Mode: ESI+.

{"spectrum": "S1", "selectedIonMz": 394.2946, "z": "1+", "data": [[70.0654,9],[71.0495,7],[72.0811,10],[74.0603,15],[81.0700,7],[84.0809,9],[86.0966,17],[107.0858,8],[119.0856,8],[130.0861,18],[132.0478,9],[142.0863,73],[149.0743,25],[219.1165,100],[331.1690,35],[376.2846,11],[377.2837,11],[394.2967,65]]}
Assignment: Tentative composition C23H40NO4+. This scan alone may not settle the call. Retention 3.4 min.
